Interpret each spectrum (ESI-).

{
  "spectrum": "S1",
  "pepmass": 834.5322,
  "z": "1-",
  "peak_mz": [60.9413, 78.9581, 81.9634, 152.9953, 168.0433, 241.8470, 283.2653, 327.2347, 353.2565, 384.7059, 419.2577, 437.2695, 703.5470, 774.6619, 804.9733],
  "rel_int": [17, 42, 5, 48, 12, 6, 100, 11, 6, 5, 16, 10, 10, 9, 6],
  "ann": ["", "", "", "", "C4H11NO4P-", "", "C18H35O2-", "C22H31O2-", "C17H37O7-", "", "C21H40O6P-", "", "C43H76O5P- (loss of C3HNO5)", "", ""]
}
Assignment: Ion C46H77NO10P-, likely [M-H]- of C46H78NO10P; structure open. This scan alone may not settle the call. (p = 0.84). It comes off at 12.4 min.

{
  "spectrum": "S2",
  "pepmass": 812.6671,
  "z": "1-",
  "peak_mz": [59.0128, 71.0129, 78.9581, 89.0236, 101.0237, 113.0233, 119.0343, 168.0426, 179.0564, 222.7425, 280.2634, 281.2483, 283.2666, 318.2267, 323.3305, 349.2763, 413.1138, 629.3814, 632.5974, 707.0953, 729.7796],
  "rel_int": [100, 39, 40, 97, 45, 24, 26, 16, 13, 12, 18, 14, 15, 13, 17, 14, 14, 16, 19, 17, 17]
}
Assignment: Ion formula probably C47H90NO9-. This scan alone may not settle the call. It comes off at 12.5 min.

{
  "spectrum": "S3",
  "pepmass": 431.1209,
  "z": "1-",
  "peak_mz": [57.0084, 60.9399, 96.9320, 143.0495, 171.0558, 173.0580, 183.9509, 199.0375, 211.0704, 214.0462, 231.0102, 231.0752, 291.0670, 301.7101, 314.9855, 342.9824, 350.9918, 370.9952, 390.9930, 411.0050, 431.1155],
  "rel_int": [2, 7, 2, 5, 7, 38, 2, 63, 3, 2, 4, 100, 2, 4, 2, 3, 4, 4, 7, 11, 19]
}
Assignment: Candidate ion formulas, none certain: C19H19N4O8- (score 0.26, explains 57%). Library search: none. It comes off at 12.5 min.

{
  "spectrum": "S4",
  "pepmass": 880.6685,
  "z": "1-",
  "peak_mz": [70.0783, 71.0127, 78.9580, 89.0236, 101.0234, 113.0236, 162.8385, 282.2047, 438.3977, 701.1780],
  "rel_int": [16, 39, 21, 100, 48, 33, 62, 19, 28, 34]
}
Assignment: Ion formula probably C48H95ClNO10-. This ion alone may not settle the call. It comes off at 12.5 min.

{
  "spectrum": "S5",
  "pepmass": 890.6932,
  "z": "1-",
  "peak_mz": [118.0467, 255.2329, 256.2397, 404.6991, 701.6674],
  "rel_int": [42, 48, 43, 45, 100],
  "ann": ["", "C16H31O2-", "", "", "C43H89O6- (loss of C6H7NO6)"]
}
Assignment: Ion formula probably C49H96NO12-. (p = 0.81). It comes off at 12.5 min.

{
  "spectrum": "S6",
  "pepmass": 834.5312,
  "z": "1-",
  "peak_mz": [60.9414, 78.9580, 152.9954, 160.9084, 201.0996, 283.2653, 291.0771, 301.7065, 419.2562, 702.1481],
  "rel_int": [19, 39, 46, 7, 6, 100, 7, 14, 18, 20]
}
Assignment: Ion formula probably C46H77NO10P-. This scan alone may not settle the call. It comes off at 12.6 min.

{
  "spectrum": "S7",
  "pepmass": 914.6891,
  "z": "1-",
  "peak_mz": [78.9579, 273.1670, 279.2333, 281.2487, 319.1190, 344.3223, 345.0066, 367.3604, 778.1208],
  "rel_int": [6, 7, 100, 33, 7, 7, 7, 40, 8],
  "ann": ["", "C21H21-", "C18H31O2-", "C18H33O2-", "", "", "", "C24H47O2-", ""]
}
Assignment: Ion C51H97NO10P-, likely [M+HCOO]- of C50H96NO8P; structure open. This scan alone may not settle the call. (p = 0.90). It comes off at 12.7 min.

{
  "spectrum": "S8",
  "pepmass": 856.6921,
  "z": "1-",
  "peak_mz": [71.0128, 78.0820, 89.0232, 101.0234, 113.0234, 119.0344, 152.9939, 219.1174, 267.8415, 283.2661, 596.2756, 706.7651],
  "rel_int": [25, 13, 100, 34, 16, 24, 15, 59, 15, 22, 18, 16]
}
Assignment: Ion formula probably C49H94NO10-. It comes off at 12.8 min.

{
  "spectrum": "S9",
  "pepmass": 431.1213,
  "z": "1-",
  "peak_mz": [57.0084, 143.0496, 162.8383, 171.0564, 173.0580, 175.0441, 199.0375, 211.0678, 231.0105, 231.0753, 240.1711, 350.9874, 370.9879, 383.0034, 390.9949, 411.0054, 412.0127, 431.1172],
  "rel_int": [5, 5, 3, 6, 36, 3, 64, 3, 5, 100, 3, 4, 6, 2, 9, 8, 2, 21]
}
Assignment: Candidate ion formulas, none certain: C19H19N4O8- (score 0.55, explains 62%). The first would be C19H20N4O8 as [M-H]-. Assuming C19H19N4O8-: fragment formulas: 231.0753 C7H11N4O5-, 199.0375 C7H7N2O5-, 173.0580 C6H9N2O4-, 171.0564 C10H7N2O-. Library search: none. It comes off at 12.9 min.

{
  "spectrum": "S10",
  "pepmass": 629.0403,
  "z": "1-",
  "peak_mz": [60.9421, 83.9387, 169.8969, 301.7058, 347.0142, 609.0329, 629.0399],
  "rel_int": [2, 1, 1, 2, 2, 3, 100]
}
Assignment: Reads as inorganic or metal-containing ion. (p = 0.65). It comes off at 12.9 min.

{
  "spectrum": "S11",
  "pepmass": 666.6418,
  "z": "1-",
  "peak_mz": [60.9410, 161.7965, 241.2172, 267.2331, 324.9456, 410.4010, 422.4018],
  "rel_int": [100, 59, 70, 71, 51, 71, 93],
  "ann": ["", "", "C15H29O2-", "C17H31O2-", "", "C26H52NO2-", "C27H52NO2-"]
}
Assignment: Ion formula probably C42H84NO4-. (p = 0.83). It comes off at 13.0 min.

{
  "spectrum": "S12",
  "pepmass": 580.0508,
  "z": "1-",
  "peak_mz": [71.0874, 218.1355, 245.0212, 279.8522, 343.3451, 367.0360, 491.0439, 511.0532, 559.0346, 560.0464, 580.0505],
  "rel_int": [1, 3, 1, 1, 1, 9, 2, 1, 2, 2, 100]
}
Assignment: Precursor loses HF to 560.0464. Fragments with one fitting formula: 71.0874 C5H11-. No formula scored well. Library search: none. It comes off at 13.2 min.

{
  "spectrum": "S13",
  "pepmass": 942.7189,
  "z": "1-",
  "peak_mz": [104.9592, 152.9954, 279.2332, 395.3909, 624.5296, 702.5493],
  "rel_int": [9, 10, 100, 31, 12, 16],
  "ann": ["", "", "C18H31O2-", "C26H51O2-", "", "C39H77NO7P-"]
}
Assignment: Likely the lipid PC 44:2 (C52H100NO8P, [M+HCOO]-). (p = 0.72). It comes off at 13.2 min.

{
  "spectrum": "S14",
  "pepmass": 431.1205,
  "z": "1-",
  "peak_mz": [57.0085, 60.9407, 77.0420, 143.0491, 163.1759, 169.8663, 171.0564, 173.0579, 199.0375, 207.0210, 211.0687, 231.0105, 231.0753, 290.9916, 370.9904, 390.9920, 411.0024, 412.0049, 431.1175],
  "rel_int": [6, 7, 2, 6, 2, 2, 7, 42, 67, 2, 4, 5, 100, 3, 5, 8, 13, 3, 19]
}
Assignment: Candidate ion formulas, none certain: C19H19N4O8- (score 0.11, explains 65%). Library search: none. It comes off at 13.3 min.

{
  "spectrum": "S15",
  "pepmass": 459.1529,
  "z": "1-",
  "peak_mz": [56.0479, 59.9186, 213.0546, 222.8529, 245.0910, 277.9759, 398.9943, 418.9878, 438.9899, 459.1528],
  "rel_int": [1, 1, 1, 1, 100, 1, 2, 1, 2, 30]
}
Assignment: Candidate ion formulas, none certain: C21H23N4O8- (score 0.38, explains 58%). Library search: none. It comes off at 13.3 min.

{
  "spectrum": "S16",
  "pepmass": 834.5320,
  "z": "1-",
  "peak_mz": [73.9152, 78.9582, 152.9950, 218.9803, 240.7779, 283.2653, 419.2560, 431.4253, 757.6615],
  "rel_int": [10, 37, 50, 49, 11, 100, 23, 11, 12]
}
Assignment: Ion formula probably C46H77NO10P-. This scan alone may not settle the call. It comes off at 13.4 min.

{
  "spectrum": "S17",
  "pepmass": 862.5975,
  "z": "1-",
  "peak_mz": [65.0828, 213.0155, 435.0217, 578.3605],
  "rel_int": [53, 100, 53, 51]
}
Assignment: Ion formula probably C49H85NO9P-. The spectrum may be mixed. It comes off at 13.4 min.

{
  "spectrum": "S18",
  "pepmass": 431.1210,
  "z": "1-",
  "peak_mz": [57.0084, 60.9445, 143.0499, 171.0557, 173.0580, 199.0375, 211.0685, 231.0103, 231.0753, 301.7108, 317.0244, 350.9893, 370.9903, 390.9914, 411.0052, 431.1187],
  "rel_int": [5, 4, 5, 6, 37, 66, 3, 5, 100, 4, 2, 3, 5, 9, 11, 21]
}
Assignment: Candidate ion formulas, none certain: C19H19N4O8- (score 0.45, explains 60%). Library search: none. It comes off at 13.4 min.

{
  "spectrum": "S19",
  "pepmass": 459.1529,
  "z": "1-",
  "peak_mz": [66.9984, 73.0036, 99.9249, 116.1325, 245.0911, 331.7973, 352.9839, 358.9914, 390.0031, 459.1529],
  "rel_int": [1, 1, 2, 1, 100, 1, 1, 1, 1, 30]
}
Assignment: Candidate ion formulas, none certain: C21H23N4O8- (score 0.27, explains 57%). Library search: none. It comes off at 13.7 min.

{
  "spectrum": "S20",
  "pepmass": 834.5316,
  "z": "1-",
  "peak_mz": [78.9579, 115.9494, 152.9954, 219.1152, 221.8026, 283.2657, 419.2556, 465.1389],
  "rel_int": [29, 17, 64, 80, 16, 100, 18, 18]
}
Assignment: Ion formula probably C46H77NO10P-. The call may need more than this one scan. It comes off at 13.8 min.

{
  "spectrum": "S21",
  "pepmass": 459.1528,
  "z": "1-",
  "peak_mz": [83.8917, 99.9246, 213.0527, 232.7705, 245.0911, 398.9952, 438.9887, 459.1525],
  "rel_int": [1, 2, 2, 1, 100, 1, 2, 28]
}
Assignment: Candidate ion formulas, none certain: C21H23N4O8- (score 0.34, explains 65%). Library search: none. It comes off at 13.8 min.

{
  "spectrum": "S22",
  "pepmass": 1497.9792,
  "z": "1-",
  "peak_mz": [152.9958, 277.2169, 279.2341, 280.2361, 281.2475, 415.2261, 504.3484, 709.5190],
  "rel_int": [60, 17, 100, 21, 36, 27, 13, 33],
  "ann": ["C3H6O5P-", "", "C18H31O2-", "", "", "C21H36O6P-", "C30H48O6-•", ""]
}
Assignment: Ion formula probably C85H143O17P2-. (p = 0.66). It comes off at 14.1 min.

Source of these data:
Sample origin: Danio rerio
Instrument: Thermo Q Exactive HF-X Orbitrap
Genotype: tango2 mutant
Material: muscle
Method: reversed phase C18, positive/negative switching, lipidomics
Time: 4 weeks
Run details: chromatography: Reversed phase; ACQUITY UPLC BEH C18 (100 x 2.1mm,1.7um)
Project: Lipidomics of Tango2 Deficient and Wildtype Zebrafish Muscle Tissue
